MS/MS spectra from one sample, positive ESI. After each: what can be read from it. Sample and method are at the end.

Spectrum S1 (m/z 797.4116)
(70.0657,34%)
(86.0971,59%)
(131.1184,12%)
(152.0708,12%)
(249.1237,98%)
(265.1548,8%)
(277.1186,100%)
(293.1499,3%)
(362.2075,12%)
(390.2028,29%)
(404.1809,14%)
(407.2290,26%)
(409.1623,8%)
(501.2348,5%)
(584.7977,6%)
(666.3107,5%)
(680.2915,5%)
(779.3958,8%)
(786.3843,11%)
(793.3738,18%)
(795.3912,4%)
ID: Ion formula probably C40H57N6O11+. Confidence 0.55. RT = 9.5 min.
Annotated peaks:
- 70.0657 C4H8N+
- 86.0971 C5H12N+
- 131.1184 C6H15N2O+
- 152.0708 C8H10NO2+
- 249.1237 C13H17N2O3+
- 265.1548 C14H21N2O3+
- 277.1186 C14H17N2O4+
- 390.2028 C20H28N3O5+
- 680.2915 C34H42N5O10+
- 779.3958 C40H55N6O10+ loss of H2O

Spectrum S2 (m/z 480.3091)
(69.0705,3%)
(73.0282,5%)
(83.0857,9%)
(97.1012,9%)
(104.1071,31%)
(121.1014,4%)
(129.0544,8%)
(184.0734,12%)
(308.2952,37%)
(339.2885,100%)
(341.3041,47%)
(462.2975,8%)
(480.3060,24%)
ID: Ion formula C23H47NO7P+; adduct and structure open. RT = 13.9 min

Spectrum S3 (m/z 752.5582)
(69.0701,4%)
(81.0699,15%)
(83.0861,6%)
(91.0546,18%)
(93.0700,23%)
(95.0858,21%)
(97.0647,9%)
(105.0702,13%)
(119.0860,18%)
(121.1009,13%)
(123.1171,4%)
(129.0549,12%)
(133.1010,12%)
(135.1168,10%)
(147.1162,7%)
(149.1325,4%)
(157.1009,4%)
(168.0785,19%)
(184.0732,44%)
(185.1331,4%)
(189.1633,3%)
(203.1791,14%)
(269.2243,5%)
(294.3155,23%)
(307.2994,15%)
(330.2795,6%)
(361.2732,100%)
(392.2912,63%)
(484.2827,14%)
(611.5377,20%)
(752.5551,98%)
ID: Formula candidates: C43H79NO7P+ (100% of fragment height). If right, neutral C43H78NO7P, [M+H]+. Assuming C43H79NO7P+: assigned ions: 484.2827 C25H43NO6P+, 361.2732 C23H37O3+, 330.2795 C22H36NO+, 307.2994 C21H39O+, 294.3155 C20H40N+, 203.1791 C15H23+, 185.1331 C14H17+, 168.0785 C5H15NO3P+, 157.1009 C12H13+, 149.1325 C11H17+, 135.1168 C10H15+, 133.1010 C10H13+, 129.0549 C6H9O3+, 123.1171 C9H15+, 121.1009 C9H13+, 119.0860 C9H11+, 105.0702 C8H9+, 97.0647 C6H9O+, 95.0858 C7H11+, 93.0700 C7H9+, 91.0546 C7H7+, 83.0861 C6H11+, 81.0699 C6H9+, 69.0701 C5H9+. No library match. RT = 17.9 min

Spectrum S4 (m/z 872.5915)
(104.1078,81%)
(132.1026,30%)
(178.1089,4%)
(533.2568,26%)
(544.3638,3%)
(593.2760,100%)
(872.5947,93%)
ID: Low-mass fragments fit 132.1026 C6H14NO2+, 104.1078 C5H14NO+. Formula: undetermined. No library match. RT = 20.9 min

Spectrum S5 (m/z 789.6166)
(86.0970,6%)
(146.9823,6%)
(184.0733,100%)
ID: A weak lead: PC 36:1, C44H86NO8P, [M+H]+. What was isolated is the M+1 isotope of that ion. Confidence 0.56. RT = 23.8 min

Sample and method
Source: Orbicella faveolata
MS platform: impact II
Preparation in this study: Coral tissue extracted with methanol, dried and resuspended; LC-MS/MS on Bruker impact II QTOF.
Time: Summer
Setting: ECA
Material: coral tissue extract
Treatment: amoxicillin and epoxy
Data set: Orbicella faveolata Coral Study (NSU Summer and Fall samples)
